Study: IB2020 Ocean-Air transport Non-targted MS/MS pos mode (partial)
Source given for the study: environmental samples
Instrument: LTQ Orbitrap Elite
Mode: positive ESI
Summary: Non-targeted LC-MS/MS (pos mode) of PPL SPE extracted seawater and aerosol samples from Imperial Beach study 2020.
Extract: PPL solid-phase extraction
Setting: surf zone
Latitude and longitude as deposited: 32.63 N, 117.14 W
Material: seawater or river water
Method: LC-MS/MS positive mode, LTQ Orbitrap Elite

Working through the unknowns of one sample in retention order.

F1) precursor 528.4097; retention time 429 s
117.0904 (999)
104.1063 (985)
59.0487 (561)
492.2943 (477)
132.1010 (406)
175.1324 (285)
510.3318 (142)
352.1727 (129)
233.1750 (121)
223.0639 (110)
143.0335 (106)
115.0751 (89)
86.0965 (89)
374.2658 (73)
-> Ion formula probably C26H58NO9+.
Annotated peaks: m/z 59.0487 C3H7O+; m/z 115.0751 C6H11O2+; m/z 117.0904 C6H13O2+; m/z 143.0335 C6H7O4+; m/z 175.1324 C9H19O3+

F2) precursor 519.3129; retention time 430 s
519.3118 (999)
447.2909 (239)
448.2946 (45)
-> Likely formula C24H48O10 ([M+Na]+, ion C24H48NaO10+). Class: Carboxylic acids and derivatives.
Structure candidates for C24H48O10 [M+Na]+, most likely first: CC(O)COC(C)COC(C)COC(C)COC(C)COC(C)COC(C)COCCC(=O)O (0.22); CC(O)COC(C)COC(C)COC(C)COC(C)COC(C)COC(C)COC(C)C(=O)O (in silico) (0.04); CCCCCCCOCCOCCOCCOCCOCCOCCOCCOCCC(=O)O (0.03); CC(CO)OCC(C)OCC(C)OCC(C)OCC(C)OCC(C)OCC(C)OCCC(=O)O (in silico) (0.03); none of these (0.68)
Annotated peaks: m/z 447.2909 C21H44NaO8+ (C3H4O2 lost); m/z 519.3118 C24H48NaO10+ precursor

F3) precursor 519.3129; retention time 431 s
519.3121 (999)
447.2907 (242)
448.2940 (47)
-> Tentatively CCCCCCCOCCOCCOCCOCCOCCOCCOCCOCCC(=O)O (C24H48O10, [M+Na]+).
Structure candidates for C24H48O10 [M+Na]+, most likely first: CCCCCCCOCCOCCOCCOCCOCCOCCOCCOCCC(=O)O (0.67); CC(O)COC(C)COC(C)COC(C)COC(C)COC(C)COC(C)COCCC(=O)O (0.05); none of these (0.28)
Annotated peaks: m/z 447.2907 C21H44NaO8+ (C3H4O2 lost); m/z 519.3121 C24H48NaO10+ precursor

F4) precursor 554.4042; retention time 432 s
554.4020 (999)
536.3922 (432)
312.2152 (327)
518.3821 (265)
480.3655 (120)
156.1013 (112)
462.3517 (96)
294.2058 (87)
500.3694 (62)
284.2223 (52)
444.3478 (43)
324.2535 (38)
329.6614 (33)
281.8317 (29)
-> Likely formula C31H55NO7 ([M+H]+, ion C31H56NO7+).
Annotated peaks: m/z 156.1013 C8H14NO2+; m/z 312.2152 C17H30NO4+; m/z 480.3655 C28H50NO5+ (C3H6O2 lost); m/z 500.3694 C31H50NO4+ (3 H2O lost); m/z 518.3821 C31H52NO5+ (2 H2O lost); m/z 536.3922 C31H54NO6+ (H2O lost); m/z 554.4020 C31H56NO7+ precursor

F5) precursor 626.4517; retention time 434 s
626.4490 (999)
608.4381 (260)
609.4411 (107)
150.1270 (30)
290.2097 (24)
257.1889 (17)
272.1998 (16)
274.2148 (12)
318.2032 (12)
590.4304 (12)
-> Ion formula probably C37H60N3O5+.
Annotated peaks: m/z 150.1270 C10H16N+; m/z 257.1889 C18H25O+; m/z 272.1998 C18H26NO+; m/z 274.2148 C18H28NO+; m/z 290.2097 C18H28NO2+; m/z 608.4381 C37H58N3O4+ (H2O lost); m/z 626.4490 C37H60N3O5+ precursor

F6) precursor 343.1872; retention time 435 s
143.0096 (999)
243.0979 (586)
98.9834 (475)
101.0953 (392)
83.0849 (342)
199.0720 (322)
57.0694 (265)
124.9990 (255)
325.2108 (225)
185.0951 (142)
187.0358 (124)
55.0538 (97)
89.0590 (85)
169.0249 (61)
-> [M+H]+ of C14H31O7P; a weak lead is bis(2-butoxyethyl) 2-hydroxyethyl phosphate, CCCCOCCOP(=O)(OCCO)OCCOCCCC or something close to it. Class: Organic phosphoric acids and derivatives.
Structure candidates for C14H31O7P [M+H]+, most likely first: bis(2-butoxyethyl) 2-hydroxyethyl phosphate, CCCCOCCOP(=O)(OCCO)OCCOCCCC (0.39); CCCCOCCOCCOP(=O)(O)OCCOCCCC (in silico) (0.04); none of these (0.57)
Annotated peaks: m/z 55.0538 C4H7+; m/z 57.0694 C4H9+; m/z 83.0849 C6H11+; m/z 89.0590 C4H9O2+; m/z 98.9834 H4O4P+; m/z 101.0953 C6H13O+; m/z 124.9990 C2H6O4P+; m/z 143.0096 C2H8O5P+; m/z 169.0249 C4H10O5P+; m/z 185.0951 C13H13O+; m/z 187.0358 C4H12O6P+; m/z 199.0720 C6H16O5P+; m/z 243.0979 C8H20O6P+

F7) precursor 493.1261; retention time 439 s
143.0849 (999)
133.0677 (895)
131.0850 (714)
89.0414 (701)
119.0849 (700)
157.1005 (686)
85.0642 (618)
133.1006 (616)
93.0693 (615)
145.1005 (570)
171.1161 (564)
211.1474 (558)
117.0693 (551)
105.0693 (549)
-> Small ions: 171.1161 C13H15+, 157.1005 C12H13+, 145.1005 C11H13+, 143.0849 C11H11+, 133.1006 C10H13+, 131.0850 C10H11+, 119.0849 C9H11+, 117.0693 C9H9+, 105.0693 C8H9+, 93.0693 C7H9+, 85.0642 C5H9O+. Candidate ion formulas, none certain: C22H25N2O9S+ (100% of fragment height). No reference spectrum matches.

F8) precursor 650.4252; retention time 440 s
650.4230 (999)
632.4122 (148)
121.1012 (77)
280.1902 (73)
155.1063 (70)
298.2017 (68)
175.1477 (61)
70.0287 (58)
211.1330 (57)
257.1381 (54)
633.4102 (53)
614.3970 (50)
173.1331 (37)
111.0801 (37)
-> Ion formula probably C36H60NO9+.

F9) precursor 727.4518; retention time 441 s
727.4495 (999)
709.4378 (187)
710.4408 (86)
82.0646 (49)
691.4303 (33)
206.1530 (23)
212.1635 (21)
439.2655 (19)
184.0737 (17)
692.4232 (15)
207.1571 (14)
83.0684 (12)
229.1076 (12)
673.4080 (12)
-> Likely formula C41H62N2O9 ([M+H]+, ion C41H63N2O9+).
Annotated peaks: m/z 82.0646 C5H8N+; m/z 184.0737 C12H10NO+; m/z 206.1530 C13H20NO+; m/z 207.1571 C10H23O4+; m/z 212.1635 C12H22NO2+; m/z 439.2655 C24H39O7+; m/z 709.4378 C41H61N2O8+ (H2O lost); m/z 727.4495 C41H63N2O9+ precursor

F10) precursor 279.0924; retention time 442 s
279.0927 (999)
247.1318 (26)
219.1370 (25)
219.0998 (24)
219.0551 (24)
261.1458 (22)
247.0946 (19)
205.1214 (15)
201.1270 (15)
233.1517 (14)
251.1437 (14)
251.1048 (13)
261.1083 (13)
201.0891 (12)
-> No confident formula. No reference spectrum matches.

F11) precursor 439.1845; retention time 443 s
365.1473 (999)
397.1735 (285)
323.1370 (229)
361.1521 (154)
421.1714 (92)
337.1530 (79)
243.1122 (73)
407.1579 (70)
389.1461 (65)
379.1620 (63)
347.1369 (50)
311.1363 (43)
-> Likely formula C24H26N2O6 ([M+H]+, ion C24H27N2O6+).
Annotated peaks: m/z 243.1122 C14H15N2O2+; m/z 311.1363 C18H19N2O3+; m/z 323.1370 C19H19N2O3+; m/z 337.1530 C20H21N2O3+; m/z 347.1369 C21H19N2O3+ (C3H8O3 lost); m/z 361.1521 C22H21N2O3+ (C2H6O3 lost); m/z 365.1473 C21H21N2O4+ (C3H6O2 lost); m/z 379.1620 C22H23N2O4+ (C2H4O2 lost); m/z 389.1461 C23H21N2O4+ (CH6O2 lost); m/z 397.1735 C22H25N2O5+ (C2H2O lost); m/z 407.1579 C23H23N2O5+ (CH4O lost)

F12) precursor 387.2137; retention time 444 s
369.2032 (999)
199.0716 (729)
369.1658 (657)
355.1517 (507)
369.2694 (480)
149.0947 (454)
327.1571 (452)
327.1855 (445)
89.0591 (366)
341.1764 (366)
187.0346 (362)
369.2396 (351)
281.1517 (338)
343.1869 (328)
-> Likely formula C21H32O5 ([M+Na]+, ion C21H32NaO5+).

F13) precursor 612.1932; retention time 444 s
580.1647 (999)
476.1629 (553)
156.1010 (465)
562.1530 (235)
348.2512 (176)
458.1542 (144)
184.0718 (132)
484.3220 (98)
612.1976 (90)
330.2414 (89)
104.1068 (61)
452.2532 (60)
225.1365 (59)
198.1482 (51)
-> Precursor loses CH4O to 580.1647. Small ions: 156.1010 C8H14NO2+, 104.1068 C5H14NO+. No confident formula. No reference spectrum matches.

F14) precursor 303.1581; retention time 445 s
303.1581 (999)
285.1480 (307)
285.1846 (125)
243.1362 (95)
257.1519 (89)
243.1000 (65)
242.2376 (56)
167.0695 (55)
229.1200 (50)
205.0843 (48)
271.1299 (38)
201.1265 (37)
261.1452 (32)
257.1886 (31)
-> Composition C18H23O4+; not identified further.

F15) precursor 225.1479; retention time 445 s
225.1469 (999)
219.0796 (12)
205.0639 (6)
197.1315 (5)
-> Composition C13H21O3+; not identified further. A better scan would help confirm this.

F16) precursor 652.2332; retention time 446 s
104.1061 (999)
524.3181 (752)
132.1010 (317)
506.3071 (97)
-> Small ions: 132.1010 C6H14NO2+, 104.1061 C5H14NO+. Commonly read as 104.1061 (choline), though other structures fit. No confident formula. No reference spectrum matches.

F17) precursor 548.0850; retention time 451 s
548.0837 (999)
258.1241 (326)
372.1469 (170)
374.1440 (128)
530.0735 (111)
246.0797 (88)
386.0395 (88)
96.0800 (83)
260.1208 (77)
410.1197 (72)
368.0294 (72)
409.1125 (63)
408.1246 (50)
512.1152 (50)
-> Precursor loses H2O to 530.0735. Small ions: 96.0800 C6H10N+. No confident formula. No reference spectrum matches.

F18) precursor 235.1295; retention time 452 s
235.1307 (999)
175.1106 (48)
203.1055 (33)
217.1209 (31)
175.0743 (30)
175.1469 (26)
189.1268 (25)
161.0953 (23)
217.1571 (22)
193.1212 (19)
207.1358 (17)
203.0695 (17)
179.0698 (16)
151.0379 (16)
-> Ion formula probably C12H20NaO3+.

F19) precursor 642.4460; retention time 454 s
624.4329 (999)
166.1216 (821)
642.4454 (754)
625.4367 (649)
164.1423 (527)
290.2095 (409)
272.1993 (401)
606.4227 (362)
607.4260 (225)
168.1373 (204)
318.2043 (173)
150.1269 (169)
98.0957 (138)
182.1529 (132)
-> Likely formula C37H59N3O6 ([M+H]+, ion C37H60N3O6+).
Annotated peaks: m/z 98.0957 C6H12N+; m/z 150.1269 C10H16N+; m/z 164.1423 C11H18N+; m/z 166.1216 C10H16NO+; m/z 168.1373 C10H18NO+; m/z 182.1529 C11H20NO+; m/z 272.1993 C18H26NO+; m/z 290.2095 C18H28NO2+; m/z 318.2043 C19H28NO3+; m/z 606.4227 C37H56N3O4+ (2 H2O lost); m/z 624.4329 C37H58N3O5+ (H2O lost); m/z 642.4454 C37H60N3O6+ precursor

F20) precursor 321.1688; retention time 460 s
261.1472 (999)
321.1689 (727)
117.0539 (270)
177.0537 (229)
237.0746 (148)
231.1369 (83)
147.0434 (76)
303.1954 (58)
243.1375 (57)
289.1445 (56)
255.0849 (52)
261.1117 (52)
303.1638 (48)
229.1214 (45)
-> Likely formula C18H24O5 ([M+H]+, ion C18H25O5+).
Annotated peaks: m/z 117.0539 C5H9O3+; m/z 147.0434 C9H7O2+; m/z 177.0537 C10H9O3+; m/z 229.1214 C15H17O2+ (C3H8O3 lost); m/z 231.1369 C15H19O2+ (C3H6O3 lost); m/z 237.0746 C12H13O5+ (C6H12 lost); m/z 243.1375 C16H19O2+ (C2H6O3 lost); m/z 261.1472 C16H21O3+ (C2H4O2 lost); m/z 321.1689 C18H25O5+ precursor

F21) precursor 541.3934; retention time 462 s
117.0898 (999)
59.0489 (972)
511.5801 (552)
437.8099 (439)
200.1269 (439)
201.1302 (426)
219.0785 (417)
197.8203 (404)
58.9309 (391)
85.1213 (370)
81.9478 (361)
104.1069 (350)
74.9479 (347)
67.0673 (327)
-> Likely PPG (9), CC(O)COC(C)COC(C)COC(C)COC(C)COC(C)COC(C)COC(C)COC(C)CO (C27H56O10, [M+H]+).

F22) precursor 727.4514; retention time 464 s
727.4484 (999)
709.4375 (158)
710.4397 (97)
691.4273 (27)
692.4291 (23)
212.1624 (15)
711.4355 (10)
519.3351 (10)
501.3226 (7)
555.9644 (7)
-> Likely formula C41H62N2O9 ([M+H]+, ion C41H63N2O9+).
Annotated peaks: m/z 212.1624 C12H22NO2+; m/z 691.4273 C41H59N2O7+ (2 H2O lost); m/z 709.4375 C41H61N2O8+ (H2O lost); m/z 727.4484 C41H63N2O9+ precursor

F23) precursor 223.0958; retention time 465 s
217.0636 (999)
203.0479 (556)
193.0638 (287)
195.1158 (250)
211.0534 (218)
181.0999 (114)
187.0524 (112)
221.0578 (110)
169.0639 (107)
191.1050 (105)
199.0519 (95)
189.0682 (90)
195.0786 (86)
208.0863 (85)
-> Composition C12H15O4+; not identified further. A better scan would help confirm this.

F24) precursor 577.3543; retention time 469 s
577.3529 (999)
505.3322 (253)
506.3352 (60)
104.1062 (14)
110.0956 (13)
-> Tentatively CCCCCCCCOCCOCCOCCOCCOCCOCCOCCOCCOCCC(=O)O (C27H54O11, [M+Na]+).
Structure candidates for C27H54O11 [M+Na]+, most likely first: CCCCCCCCOCCOCCOCCOCCOCCOCCOCCOCCOCCC(=O)O (0.51); none of these (0.49)
Annotated peaks: m/z 505.3322 C24H50NaO9+ (C3H4O2 lost); m/z 577.3529 C27H54NaO11+ precursor

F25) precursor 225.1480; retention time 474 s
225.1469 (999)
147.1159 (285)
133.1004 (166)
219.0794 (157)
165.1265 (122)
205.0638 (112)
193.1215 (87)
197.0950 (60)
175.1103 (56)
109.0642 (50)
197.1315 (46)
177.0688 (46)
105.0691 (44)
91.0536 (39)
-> Likely formula C13H20O3 ([M+H]+, ion C13H21O3+).
Structure candidates for C13H20O3 [M+H]+, most likely first: Methyl jasmonate, CCC=CCC1C(=O)CCC1CC(=O)OC (0.28); CCC=CCC12OC1CCC2CC(=O)OC (0.05); none of these (0.67)
Annotated peaks: m/z 91.0536 C7H7+; m/z 105.0691 C8H9+; m/z 109.0642 C7H9O+; m/z 133.1004 C10H13+ (C3H8O3 lost); m/z 147.1159 C11H15+ (C2H6O3 lost); m/z 165.1265 C11H17O+ (C2H4O2 lost); m/z 175.1103 C12H15O+ (CH6O2 lost); m/z 193.1215 C12H17O2+ (CH4O lost); m/z 225.1469 C13H21O3+ precursor

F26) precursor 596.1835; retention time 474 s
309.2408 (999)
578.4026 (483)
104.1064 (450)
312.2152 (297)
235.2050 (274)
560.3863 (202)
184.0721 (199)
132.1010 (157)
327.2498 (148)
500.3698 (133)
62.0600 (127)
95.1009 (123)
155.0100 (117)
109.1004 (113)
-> Small ions: 132.1010 C6H14NO2+, 109.1004 C8H13+, 104.1064 C5H14NO+, 62.0600 C2H8NO+. Commonly read as 104.1064 (choline), though other structures fit. No confident formula. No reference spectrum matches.

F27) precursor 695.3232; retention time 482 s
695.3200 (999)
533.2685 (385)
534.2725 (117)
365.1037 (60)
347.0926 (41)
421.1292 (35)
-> Ion formula probably C33H52NaO14+.
Annotated peaks: m/z 347.0926 C12H20NaO10+; m/z 365.1037 C12H22NaO11+; m/z 421.1292 C15H26NaO12+; m/z 533.2685 C27H42NaO9+; m/z 695.3200 C33H52NaO14+ precursor

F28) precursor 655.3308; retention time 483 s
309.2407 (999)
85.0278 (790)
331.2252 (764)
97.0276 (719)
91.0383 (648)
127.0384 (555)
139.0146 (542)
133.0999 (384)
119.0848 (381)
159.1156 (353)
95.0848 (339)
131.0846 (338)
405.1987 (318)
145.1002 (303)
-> Ion formula probably C33H51O13+.
Annotated peaks: m/z 85.0278 C4H5O2+; m/z 91.0383 C3H7O3+; m/z 95.0848 C7H11+; m/z 97.0276 C5H5O2+; m/z 119.0848 C9H11+; m/z 127.0384 C6H7O3+; m/z 131.0846 C10H11+; m/z 133.0999 C10H13+; m/z 145.1002 C11H13+; m/z 159.1156 C12H15+; m/z 309.2407 C19H33O3+; m/z 331.2252 C21H31O3+

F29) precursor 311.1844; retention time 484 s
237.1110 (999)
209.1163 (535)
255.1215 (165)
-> Likely formula C17H26O5 ([M+H]+, ion C17H27O5+).
Annotated peaks: m/z 209.1163 C12H17O3+; m/z 237.1110 C13H17O4+ (C4H10O lost); m/z 255.1215 C13H19O5+ (C4H8 lost)
